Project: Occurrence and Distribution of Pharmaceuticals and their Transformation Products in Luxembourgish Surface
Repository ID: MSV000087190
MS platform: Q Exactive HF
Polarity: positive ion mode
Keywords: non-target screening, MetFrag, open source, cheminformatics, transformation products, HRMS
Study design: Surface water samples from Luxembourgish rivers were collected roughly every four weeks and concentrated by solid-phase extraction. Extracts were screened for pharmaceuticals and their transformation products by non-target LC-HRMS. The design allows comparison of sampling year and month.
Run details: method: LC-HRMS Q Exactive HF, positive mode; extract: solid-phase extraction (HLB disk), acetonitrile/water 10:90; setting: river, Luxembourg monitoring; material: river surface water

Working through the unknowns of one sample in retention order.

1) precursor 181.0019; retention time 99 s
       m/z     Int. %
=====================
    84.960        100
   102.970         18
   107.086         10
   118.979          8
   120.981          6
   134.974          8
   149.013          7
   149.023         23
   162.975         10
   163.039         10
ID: Reads as calcium adduct ion (CaC4H8NO3Na+).

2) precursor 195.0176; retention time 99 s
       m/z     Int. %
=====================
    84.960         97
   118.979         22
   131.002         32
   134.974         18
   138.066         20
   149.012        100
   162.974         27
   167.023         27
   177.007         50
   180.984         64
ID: Reads as calcium adduct ion (CaC5H10NO3Na+).

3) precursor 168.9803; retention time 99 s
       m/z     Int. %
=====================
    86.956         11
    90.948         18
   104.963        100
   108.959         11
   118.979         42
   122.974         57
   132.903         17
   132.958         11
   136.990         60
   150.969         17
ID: Likely formula C3H4O6S ([M+H]+, ion C3H5O6S+).
Peak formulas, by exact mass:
150.969 = C3H3O5S+
132.958 = C3HO4S+
122.974 = C2H3O4S+
108.959 = CHO4S+
104.963 = C2HO3S+

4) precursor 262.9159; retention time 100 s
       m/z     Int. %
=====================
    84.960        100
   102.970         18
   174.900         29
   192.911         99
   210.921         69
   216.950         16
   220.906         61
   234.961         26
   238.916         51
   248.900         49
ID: Reads as inorganic or metal-containing ion.

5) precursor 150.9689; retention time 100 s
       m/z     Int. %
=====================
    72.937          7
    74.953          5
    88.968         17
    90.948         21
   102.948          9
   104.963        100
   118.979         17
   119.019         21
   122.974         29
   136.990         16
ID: Reads as inorganic or metal-containing ion.

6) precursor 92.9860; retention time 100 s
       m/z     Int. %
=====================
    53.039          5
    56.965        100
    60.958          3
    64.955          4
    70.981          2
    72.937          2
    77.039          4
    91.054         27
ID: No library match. No formula scored well. Precursor loses 2 H2O to 56.965.

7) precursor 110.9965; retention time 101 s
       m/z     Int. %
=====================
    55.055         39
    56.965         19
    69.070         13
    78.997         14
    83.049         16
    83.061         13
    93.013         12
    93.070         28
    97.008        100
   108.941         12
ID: Reads as calcium adduct ion (CaCH6NONa+). A better scan would help confirm this.

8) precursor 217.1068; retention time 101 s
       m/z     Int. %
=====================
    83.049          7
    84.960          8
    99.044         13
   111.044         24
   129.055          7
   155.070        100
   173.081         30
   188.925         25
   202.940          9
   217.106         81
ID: Likely formula C10H16O5 ([M+H]+, ion C10H17O5+).
Structure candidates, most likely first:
Lactone G (AA-DEG), O=C1CCCCC(=O)OCCOCCO1 as [M+H]+ 0.21
bis(2-hydroxyethyl) hexanedioate, O=C(CCCCC(=O)OCCO)OCCO as [M+H-H2O]+ 0.06
not listed 0.73
Peak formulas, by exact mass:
217.106 = C10H17O5+ (precursor)
173.081 = C8H13O4+
155.070 = C8H11O3+
129.055 = C6H9O3+
111.044 = C6H7O2+
99.044 = C5H7O2+
83.049 = C5H7O+

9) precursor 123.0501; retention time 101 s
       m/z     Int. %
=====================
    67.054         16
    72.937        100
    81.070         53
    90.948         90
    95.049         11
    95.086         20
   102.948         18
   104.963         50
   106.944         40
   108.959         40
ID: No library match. No formula scored well.

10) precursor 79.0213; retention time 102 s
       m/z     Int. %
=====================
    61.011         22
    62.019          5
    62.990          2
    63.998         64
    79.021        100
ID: [M+H]+ of C2H6OS: Dimethyl sulfoxide, C[S+](C)[O-].
Structure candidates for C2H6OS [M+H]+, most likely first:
Dimethyl sulfoxide, C[S+](C)[O-] 0.90
not listed 0.10
Peak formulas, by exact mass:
79.021 = C2H7OS+ (precursor)
61.011 = C2H5S+

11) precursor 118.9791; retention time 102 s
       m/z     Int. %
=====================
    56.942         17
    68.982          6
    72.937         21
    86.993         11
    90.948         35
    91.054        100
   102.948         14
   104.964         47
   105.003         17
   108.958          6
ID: Reads as iron adduct ion (FeC2H7O2+). A better scan would help confirm this.

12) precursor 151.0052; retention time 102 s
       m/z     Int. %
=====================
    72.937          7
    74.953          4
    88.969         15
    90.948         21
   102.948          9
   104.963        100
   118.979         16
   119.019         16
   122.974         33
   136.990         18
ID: Reads as inorganic or metal-containing ion.

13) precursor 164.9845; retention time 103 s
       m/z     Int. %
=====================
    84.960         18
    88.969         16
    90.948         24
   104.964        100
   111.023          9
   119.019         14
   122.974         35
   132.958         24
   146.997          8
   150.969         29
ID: Reads as inorganic or metal-containing ion.

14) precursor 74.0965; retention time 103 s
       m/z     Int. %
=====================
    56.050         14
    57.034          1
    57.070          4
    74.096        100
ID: Tentative composition C4H12N+.

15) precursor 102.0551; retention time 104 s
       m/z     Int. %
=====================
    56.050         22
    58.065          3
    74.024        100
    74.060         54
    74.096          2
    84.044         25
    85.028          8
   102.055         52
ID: Likely Homoserine lactone, NC1CCOC1=O (C4H7NO2, [M+H]+).
Structure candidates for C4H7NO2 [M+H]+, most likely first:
Homoserine lactone, NC1CCOC1=O 0.76
not listed 0.24
Peak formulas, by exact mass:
102.055 = C4H8NO2+ (precursor)
85.028 = C4H5O2+
84.044 = C4H6NO+
74.060 = C3H8NO+
74.024 = C2H4NO2+
56.050 = C3H6N+
